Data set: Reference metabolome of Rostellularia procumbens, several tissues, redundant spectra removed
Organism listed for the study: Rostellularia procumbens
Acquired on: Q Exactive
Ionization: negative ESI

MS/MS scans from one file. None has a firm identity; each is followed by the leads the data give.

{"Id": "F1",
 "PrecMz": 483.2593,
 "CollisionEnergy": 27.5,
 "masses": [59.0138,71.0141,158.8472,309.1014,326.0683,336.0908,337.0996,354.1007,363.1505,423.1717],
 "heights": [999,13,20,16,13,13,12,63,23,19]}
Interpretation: Formula candidates: C25H39O9- (score 0.51, explains 43%). If right, neutral C25H40O9, [M-H]-. By mass alone: 59.0138 C2H3O2-.

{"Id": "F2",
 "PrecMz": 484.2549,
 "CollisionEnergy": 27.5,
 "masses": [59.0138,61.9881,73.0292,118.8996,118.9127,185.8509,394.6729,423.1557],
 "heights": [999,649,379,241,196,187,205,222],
 "ann": ["C2H3O2-","","C3H5O2-","","","","",""]}
Interpretation: Tentative composition C24H38NO9-.

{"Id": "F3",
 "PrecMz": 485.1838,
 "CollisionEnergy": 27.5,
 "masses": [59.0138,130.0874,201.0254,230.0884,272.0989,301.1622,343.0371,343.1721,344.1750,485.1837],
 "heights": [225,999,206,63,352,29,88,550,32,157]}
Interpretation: By mass alone: 130.0874 C6H12NO2-, 59.0138 C2H3O2-.

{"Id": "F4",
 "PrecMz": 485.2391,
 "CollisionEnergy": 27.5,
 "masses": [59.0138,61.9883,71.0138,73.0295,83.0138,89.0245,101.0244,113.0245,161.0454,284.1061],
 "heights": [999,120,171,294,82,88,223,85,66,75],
 "ann": ["C2H3O2-","","C3H3O2-","C3H5O2-","C4H3O2-","C3H5O3-","C4H5O3-","C5H5O3-","C6H9O5-",""]}
Interpretation: Tentative composition C24H37O10-.

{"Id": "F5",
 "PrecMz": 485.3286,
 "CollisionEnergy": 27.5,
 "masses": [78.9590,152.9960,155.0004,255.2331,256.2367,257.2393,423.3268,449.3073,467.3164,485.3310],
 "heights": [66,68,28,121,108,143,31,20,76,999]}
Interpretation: Mass differences fit 2 H2O to 449.3073.

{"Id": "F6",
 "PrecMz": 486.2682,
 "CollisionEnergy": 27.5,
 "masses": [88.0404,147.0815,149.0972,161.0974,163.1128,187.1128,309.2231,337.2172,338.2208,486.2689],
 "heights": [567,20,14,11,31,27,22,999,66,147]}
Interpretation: Formula candidates: C28H40NO4S- (score 0.56, explains 92%). If right, neutral C28H41NO4S, [M-H]-. Under C28H40NO4S-: fragments: 337.2172 C23H29O2-, 88.0404 C3H6NO2-.

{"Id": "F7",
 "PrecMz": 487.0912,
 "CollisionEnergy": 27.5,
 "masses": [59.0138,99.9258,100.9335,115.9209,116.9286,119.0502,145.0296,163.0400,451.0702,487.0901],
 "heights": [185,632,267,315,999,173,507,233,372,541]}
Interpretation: Likely inorganic or metal-containing ion.

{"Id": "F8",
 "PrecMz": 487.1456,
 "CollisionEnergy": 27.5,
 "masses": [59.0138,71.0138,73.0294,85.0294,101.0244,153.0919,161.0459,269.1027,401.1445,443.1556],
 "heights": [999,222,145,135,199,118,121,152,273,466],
 "ann": ["C2H3O2-","C3H3O2-","C3H5O2-","C4H5O2-","C4H5O3-","C9H13O2-","C6H9O5-","C13H17O6-","","C20H27O11- (CO2 lost)"]}
Interpretation: Tentative composition C21H27O13-.

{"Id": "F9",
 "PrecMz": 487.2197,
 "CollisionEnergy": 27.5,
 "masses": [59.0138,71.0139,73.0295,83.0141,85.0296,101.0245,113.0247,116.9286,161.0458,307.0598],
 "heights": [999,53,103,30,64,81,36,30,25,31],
 "ann": ["C2H3O2-","C3H3O2-","C3H5O2-","","C4H5O2-","C4H5O3-","","","",""]}
Interpretation: Tentative composition C23H35O11-.

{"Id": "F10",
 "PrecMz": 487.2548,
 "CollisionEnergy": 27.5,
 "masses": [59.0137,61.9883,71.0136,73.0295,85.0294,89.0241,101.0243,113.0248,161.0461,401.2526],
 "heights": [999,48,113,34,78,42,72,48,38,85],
 "ann": ["C2H3O2-","","C3H3O2-","","C4H5O2-","C3H5O3-","C4H5O3-","C5H5O3-","",""]}
Interpretation: Tentative composition C24H39O10-.

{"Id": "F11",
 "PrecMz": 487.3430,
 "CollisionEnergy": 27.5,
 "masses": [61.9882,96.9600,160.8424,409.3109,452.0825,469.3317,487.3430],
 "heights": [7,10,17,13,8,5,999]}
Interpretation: The ion is C30H47O5-.

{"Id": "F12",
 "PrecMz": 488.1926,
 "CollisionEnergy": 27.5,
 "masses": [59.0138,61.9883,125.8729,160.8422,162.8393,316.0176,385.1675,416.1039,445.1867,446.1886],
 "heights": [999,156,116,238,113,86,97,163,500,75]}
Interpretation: Formula candidates: C25H30NO9- (score 0.67, explains 41%). Under C25H30NO9-: fragment formulas: 445.1867 C24H29O8-, 59.0138 C2H3O2-. Mass differences fit HNCO to 445.1867.

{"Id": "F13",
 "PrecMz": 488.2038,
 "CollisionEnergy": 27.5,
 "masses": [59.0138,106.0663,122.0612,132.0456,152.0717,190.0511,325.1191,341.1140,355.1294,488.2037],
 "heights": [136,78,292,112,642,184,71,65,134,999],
 "ann": ["C2H3O2-","C7H8N-","C7H8NO-","C8H6NO-","C8H10NO2-","C10H8NO3-","C18H17N2O4- (C6H13NO4 lost)","C18H17N2O5- (C6H13NO3 lost)","C19H19N2O5- (C5H11NO3 lost)","C24H30N3O8- (precursor)"]}
Interpretation: Tentative composition C24H30N3O8-.
Candidates for C23H29N3O6 [M+HCOO]-, with the chance of each: CCN(CC)CCN1C(=O)C(=O)C(=C(O)c2c(C)[nH]c(C(=O)OC)c2C)C1c1ccco1 0.15 | other 0.85

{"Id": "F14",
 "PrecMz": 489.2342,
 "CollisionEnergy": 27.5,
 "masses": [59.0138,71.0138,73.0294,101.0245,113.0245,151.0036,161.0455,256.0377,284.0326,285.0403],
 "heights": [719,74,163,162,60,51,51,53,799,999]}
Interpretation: Tentative composition C23H37O11-.

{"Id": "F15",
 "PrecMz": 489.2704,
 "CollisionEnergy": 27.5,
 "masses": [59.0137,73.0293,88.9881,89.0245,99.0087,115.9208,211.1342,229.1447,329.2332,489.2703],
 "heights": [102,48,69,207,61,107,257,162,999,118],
 "ann": ["C2H3O2-","C3H5O2-","C2HO4-","C3H5O3-","C4H3O3-","","C12H19O3-","C12H21O4-","C18H33O5- (C6H8O5 lost)","C24H41O10- (precursor)"]}
Interpretation: Tentative composition C24H41O10-.

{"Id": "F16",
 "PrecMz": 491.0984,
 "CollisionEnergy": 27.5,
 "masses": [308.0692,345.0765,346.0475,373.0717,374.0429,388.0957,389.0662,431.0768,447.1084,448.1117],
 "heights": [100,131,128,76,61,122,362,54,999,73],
 "ann": ["C18H12O5-•","C21H13O5- (C5H6O5 lost)","","C22H13O6- (C4H6O4 lost)","","C23H16O6-•","C22H13O7- (C4H6O3 lost)","C24H15O8- (C2H4O2 lost)","C25H19O8- (CO2 lost)",""]}
Interpretation: Tentative composition C26H19O10-.

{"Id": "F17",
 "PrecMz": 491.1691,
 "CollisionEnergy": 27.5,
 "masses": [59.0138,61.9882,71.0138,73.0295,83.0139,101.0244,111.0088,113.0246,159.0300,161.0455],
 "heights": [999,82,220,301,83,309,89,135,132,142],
 "ann": ["C2H3O2-","","C3H3O2-","C3H5O2-","C4H3O2-","C4H5O3-","C5H3O3-","C5H5O3-","C6H7O5-","C6H9O5-"]}
Interpretation: Tentative composition C22H32ClO10-.

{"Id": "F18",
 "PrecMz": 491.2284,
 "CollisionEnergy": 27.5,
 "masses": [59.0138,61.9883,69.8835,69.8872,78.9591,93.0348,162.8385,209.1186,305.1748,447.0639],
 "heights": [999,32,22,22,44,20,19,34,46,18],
 "ann": ["C2H3O2-","","","","","","","","",""]}
Interpretation: Tentative composition C26H35O9-.

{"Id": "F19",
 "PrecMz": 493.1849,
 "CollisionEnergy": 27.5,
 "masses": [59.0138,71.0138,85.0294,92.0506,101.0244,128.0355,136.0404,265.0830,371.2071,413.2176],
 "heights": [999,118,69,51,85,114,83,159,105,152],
 "ann": ["C2H3O2-","C3H3O2-","C4H5O2-","","C4H5O3-","","","","C19H31O7- (C3H3ClO3 lost)","C21H33O8- (CHClO2 lost)"]}
Interpretation: Tentative composition C22H34ClO10-.
Candidates for C22H34O10 [M+Cl]-, with the chance of each: CC1=CC(=O)CC(C)(C)C1CCC(C)OC1OC(COC(=O)CC(=O)O)C(O)C(O)C1O 0.18 | other 0.82

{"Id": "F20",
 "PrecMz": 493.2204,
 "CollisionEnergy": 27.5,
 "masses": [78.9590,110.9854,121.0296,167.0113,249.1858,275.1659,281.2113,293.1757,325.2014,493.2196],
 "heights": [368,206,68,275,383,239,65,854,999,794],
 "ann": ["O3P-","CH4O4P-","C7H5O2-","C4H8O5P-","C16H25O2-","C17H23O3-","","C17H25O4-","C18H29O5- (C4H9O5P lost)","C22H38O10P- (precursor)"]}
Interpretation: Tentative composition C22H38O10P-.

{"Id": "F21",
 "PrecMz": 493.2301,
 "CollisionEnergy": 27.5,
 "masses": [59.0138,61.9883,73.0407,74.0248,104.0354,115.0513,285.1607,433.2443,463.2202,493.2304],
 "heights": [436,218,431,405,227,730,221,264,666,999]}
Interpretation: Mass differences fit CH2O to 463.2202. By mass alone: 115.0513 C4H7N2O2-, 104.0354 C3H6NO3-, 74.0248 C2H4NO2-, 73.0407 C2H5N2O-, 59.0138 C2H3O2-. Possible markers: 74.0248 (glycinate).

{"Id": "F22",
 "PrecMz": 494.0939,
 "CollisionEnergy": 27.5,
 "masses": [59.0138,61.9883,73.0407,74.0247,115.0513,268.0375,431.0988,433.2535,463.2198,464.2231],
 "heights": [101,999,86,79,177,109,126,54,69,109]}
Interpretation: By mass alone: 115.0513 C4H7N2O2-, 74.0247 C2H4NO2-, 73.0407 C2H5N2O-, 59.0138 C2H3O2-.

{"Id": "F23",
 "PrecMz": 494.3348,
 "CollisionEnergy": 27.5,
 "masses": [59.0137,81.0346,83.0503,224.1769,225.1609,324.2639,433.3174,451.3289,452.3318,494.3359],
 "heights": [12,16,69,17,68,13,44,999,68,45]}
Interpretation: Formula candidates: C24H48NO9- (score 0.20, explains 69%). Mass differences fit HNCO to 451.3289. By mass alone: 83.0503 C5H7O-.

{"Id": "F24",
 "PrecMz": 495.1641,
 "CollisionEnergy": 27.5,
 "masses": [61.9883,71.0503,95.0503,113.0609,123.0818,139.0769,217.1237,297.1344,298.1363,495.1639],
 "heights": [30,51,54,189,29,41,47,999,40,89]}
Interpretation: By mass alone: 113.0609 C6H9O2-, 95.0503 C6H7O-, 71.0503 C4H7O-.

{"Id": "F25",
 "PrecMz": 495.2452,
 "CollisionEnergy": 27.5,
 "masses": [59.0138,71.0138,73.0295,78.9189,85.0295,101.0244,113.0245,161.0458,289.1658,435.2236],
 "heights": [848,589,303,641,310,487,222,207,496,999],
 "ann": ["C2H3O2-","C3H3O2-","C3H5O2-","","C4H5O2-","C4H5O3-","C5H5O3-","C6H9O5-","C14H25O6-","C20H35O10- (C2H4O2 lost)"]}
Interpretation: Ion C22H39O12-, likely [M+CH3COO]- of C20H36O10; structure open.
Candidates for C20H36O10 [M+CH3COO]-, with the chance of each: C=CC(CCCCC)OC1OC(COC2OC(C)C(O)C(O)C2O)C(O)C(O)C1O 0.24 | other 0.76

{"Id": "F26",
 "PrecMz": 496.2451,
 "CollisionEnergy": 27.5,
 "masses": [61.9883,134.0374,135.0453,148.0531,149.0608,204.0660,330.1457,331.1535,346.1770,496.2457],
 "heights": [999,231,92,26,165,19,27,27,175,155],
 "ann": ["","C8H6O2-•","C8H7O2-","","C9H9O2-","","","","C18H24N3O4- (C9H10O2 lost)","C27H34N3O6- (precursor)"]}
Interpretation: Tentative composition C27H34N3O6-.

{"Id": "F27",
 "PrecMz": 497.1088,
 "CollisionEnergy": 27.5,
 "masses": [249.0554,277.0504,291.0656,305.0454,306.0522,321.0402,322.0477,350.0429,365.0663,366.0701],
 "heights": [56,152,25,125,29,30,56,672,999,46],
 "ann": ["C16H9O3-","C17H9O4-","","","","","","C19H10O7-•","C20H13O7- (C5H8O4 lost)",""]}
Interpretation: Tentatively COc1cc2c(OC3OCC(O)(CO)C3O)c3c(c(-c4ccc5c(c4)OCO5)c2cc1O)C(=O)OC3 or a related isomer (C25H22O11, [M-H]-). Likely class: Lignan glycosides.
Candidates for C25H22O11 [M-H]-, with the chance of each: COc1cc2c(OC3OCC(O)(CO)C3O)c3c(c(-c4ccc5c(c4)OCO5)c2cc1O)C(=O)OC3 0.25 | other 0.75

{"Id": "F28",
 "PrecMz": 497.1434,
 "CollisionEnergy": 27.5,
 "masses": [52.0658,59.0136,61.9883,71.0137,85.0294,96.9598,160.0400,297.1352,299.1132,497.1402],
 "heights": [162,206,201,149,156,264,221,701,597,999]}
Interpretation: By mass alone: 85.0294 C4H5O2-, 71.0137 C3H3O2-, 59.0136 C2H3O2-.

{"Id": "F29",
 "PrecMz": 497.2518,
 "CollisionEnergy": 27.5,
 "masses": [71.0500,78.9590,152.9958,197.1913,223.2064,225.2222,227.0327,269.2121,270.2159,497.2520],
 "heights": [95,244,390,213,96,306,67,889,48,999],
 "ann": ["C4H7O-","O3P-","C3H6O5P-","C13H25O-","C15H27O-","C15H29O-","C6H12O7P-","C16H29O3-","","C22H42O10P- (precursor)"]}
Interpretation: Tentatively the lipid LPG 16:1;O (C22H43O10P, [M-H]-).

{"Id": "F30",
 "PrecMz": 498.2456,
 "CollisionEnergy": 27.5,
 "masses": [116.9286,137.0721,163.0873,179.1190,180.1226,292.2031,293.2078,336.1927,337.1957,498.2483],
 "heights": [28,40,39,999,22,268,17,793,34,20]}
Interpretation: Formula candidates: C23H36N3O9- (score 0.45, explains 74%). Mass differences fit C6H10O5 to 336.1927.
